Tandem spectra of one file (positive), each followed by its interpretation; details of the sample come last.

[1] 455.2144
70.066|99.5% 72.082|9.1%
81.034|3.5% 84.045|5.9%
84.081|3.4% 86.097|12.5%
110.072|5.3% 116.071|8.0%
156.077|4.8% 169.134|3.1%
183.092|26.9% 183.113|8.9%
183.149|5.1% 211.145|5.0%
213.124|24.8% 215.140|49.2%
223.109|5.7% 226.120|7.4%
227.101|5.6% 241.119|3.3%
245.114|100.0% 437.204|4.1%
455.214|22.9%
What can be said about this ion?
Fragments with one fitting formula: 116.071 C5H10NO2+, 110.072 C5H8N3+, 86.097 C5H12N+, 84.045 C4H6NO+, 72.082 C4H10N+, 70.066 C4H8N+. RT 6.8 min.

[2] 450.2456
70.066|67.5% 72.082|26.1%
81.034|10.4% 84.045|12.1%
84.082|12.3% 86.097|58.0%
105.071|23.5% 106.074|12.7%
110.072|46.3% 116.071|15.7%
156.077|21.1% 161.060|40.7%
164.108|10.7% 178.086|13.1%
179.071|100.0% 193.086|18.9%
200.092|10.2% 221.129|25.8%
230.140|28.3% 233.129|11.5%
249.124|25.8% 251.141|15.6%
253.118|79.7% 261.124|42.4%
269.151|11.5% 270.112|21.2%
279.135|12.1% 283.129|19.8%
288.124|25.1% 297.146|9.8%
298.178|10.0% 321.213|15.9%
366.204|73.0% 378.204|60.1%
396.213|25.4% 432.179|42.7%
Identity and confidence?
Fragments with one fitting formula: 164.108 C10H14NO+, 156.077 C6H10N3O2+, 116.071 C5H10NO2+, 110.072 C5H8N3+, 105.071 C8H9+, 86.097 C5H12N+, 84.082 C5H10N+, 84.045 C4H6NO+, 81.034 C5H5O+, 72.082 C4H10N+, 70.066 C4H8N+. RT 6.8 min.

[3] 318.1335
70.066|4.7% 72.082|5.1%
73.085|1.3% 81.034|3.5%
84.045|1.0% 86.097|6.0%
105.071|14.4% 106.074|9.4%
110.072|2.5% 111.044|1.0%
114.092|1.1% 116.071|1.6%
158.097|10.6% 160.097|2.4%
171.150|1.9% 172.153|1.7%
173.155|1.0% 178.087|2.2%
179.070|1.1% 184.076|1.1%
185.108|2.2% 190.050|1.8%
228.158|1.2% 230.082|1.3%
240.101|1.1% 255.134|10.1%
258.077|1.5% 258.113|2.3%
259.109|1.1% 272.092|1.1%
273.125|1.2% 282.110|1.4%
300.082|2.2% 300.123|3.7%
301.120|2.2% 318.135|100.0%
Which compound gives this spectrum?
Precursor loses C2H4O2 to 258.113. Fragments with one fitting formula: 171.150 C9H19N2O+, 160.097 C7H14NO3+, 158.097 C11H12N+, 116.071 C5H10NO2+, 114.092 C6H12NO+, 111.044 C6H7O2+, 110.072 C5H8N3+, 105.071 C8H9+, 86.097 C5H12N+, 84.045 C4H6NO+, 81.034 C5H5O+, 72.082 C4H10N+, 70.066 C4H8N+. RT 6.8 min.

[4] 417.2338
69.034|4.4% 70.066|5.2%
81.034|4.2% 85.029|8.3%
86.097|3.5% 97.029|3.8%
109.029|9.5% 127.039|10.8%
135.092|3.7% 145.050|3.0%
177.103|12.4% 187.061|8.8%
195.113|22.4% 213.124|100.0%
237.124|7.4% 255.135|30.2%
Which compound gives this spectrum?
Fragments with one fitting formula: 127.039 C6H7O3+, 109.029 C6H5O2+, 85.029 C4H5O2+, 70.066 C4H8N+. Formula candidates: C18H33N4O7+, score 0.30. RT 6.8 min.

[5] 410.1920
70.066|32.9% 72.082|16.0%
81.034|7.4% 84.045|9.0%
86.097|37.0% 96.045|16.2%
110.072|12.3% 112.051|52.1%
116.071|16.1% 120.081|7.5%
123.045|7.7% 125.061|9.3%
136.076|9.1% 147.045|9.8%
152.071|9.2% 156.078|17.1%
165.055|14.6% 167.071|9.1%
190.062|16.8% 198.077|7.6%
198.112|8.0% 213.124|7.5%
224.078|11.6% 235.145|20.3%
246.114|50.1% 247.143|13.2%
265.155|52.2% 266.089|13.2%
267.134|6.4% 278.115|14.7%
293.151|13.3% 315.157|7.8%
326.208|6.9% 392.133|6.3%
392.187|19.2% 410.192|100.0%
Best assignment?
Ion formula probably C19H28N3O7+. (p = 0.52). RT 6.8 min.
Peaks: 410.192 = C19H28N3O7+ (precursor); 326.208 = C16H28N3O4+ loss of C3O3; 315.157 = C14H23N2O6+ loss of C5H5NO; 293.151 = C15H21N2O4+; 278.115 = C13H16N3O4+; 265.155 = C14H21N2O3+; 246.114 = C14H16NO3+; 235.145 = C13H19N2O2+; 224.078 = C7H14NO7+; 213.124 = C10H17N2O3+; 198.077 = C9H12NO4+; 190.062 = C9H8N3O2+; 167.071 = C9H11O3+; 165.055 = C9H9O3+; 156.078 = C6H10N3O2+; 152.071 = C8H10NO2+; 147.045 = C9H7O2+; 136.076 = C8H10NO+; 125.061 = C7H9O2+; 123.045 = C7H7O2+; 120.081 = C8H10N+; 116.071 = C5H10NO2+; 112.051 = C4H6N3O+; 110.072 = C5H8N3+; 96.045 = C5H6NO+; 86.097 = C5H12N+; 84.045 = C4H6NO+; 81.034 = C5H5O+; 72.082 = C4H10N+; 70.066 = C4H8N+

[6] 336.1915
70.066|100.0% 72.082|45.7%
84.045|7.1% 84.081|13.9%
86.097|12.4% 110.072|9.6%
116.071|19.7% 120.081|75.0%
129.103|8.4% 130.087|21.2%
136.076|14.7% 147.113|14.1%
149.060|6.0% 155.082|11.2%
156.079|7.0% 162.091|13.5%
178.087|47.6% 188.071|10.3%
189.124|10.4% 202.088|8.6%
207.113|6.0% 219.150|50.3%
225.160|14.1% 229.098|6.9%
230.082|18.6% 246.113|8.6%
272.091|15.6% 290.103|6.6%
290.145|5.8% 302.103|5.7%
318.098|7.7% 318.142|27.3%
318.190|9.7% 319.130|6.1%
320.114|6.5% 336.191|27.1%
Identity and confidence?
C17H26N3O4+; most likely C17H25N3O4 as [M+H]+. No structure assigned. (p = 0.82). RT 6.8 min.
Peaks: 336.191 = C17H26N3O4+ (precursor); 246.113 = C14H16NO3+ loss of C3H10N2O; 225.160 = C12H21N2O2+; 219.150 = C13H19N2O+; 202.088 = C12H12NO2+; 189.124 = C8H17N2O3+; 188.071 = C11H10NO2+; 178.087 = C10H12NO2+; 162.091 = C10H12NO+; 155.082 = C7H11N2O2+; 149.060 = C9H9O2+; 147.113 = C6H15N2O2+; 136.076 = C8H10NO+; 130.087 = C6H12NO2+; 129.103 = C6H13N2O+; 120.081 = C8H10N+; 116.071 = C5H10NO2+; 110.072 = C5H8N3+; 86.097 = C5H12N+; 84.081 = C5H10N+; 84.045 = C4H6NO+; 72.082 = C4H10N+; 70.066 = C4H8N+

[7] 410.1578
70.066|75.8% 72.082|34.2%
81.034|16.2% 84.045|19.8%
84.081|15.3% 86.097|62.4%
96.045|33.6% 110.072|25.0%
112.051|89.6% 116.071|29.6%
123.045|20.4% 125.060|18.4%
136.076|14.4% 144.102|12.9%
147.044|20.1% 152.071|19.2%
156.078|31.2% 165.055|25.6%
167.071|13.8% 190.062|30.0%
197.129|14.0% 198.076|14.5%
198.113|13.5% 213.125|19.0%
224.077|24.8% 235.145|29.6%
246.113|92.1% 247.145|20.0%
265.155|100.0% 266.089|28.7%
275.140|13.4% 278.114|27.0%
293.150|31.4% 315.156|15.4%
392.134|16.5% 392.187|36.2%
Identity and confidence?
Fragments with one fitting formula: 144.102 C7H14NO2+, 125.060 C7H9O2+, 123.045 C7H7O2+, 116.071 C5H10NO2+, 112.051 C4H6N3O+, 110.072 C5H8N3+, 96.045 C5H6NO+, 86.097 C5H12N+, 84.081 C5H10N+, 84.045 C4H6NO+, 81.034 C5H5O+, 72.082 C4H10N+, 70.066 C4H8N+. RT 6.8 min.

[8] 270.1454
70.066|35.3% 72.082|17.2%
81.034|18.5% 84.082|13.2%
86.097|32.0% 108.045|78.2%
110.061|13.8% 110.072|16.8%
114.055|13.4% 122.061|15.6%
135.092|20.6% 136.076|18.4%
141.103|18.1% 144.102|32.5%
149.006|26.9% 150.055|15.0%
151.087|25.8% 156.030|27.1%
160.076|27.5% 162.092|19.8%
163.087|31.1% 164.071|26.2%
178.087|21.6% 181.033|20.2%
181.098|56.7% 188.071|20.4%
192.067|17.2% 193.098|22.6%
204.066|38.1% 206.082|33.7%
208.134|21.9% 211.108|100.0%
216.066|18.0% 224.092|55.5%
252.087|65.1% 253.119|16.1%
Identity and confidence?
Ion formula probably C12H20N3O4+. Another ion of the same compound would help confirm this. (p = 0.51). RT 6.8 min.
Peaks: 253.119 = C12H17N2O4+ loss of NH3; 224.092 = C11H14NO4+ loss of CH6N2; 211.108 = C10H15N2O3+ loss of C2H5NO; 206.082 = C11H12NO3+ loss of CH8N2O; 193.098 = C10H13N2O2+ loss of C2H7NO2; 192.067 = C10H10NO3+ loss of C2H10N2O; 188.071 = C11H10NO2+ loss of CH10N2O2; 181.098 = C9H13N2O2+ loss of C3H7NO2; 178.087 = C10H12NO2+ loss of C2H8N2O2; 164.071 = C9H10NO2+; 163.087 = C9H11N2O+; 162.092 = C10H12NO+; 160.076 = C10H10NO+; 156.030 = C6H6NO4+; 151.087 = C8H11N2O+; 150.055 = C8H8NO2+; 144.102 = C7H14NO2+; 141.103 = C7H13N2O+; 136.076 = C8H10NO+; 135.092 = C8H11N2+; 122.061 = C7H8NO+; 114.055 = C5H8NO2+; 110.072 = C5H8N3+; 110.061 = C6H8NO+; 108.045 = C6H6NO+; 86.097 = C5H12N+; 84.082 = C5H10N+; 81.034 = C5H5O+; 72.082 = C4H10N+; 70.066 = C4H8N+

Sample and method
Source given for the study: cereal vinegar sediment (food)
Acquired on: Q Exactive HF-X
Preparation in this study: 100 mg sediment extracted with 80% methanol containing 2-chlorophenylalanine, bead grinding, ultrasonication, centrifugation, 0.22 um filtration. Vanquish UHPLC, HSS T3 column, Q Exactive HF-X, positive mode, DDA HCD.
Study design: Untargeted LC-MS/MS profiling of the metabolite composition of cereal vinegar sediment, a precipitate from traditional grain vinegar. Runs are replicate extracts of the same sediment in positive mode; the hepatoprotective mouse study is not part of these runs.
Extract: 80% methanol
Method: positive mode, HSS T3, Q Exactive HF-X
Material: cereal vinegar sediment
Dataset: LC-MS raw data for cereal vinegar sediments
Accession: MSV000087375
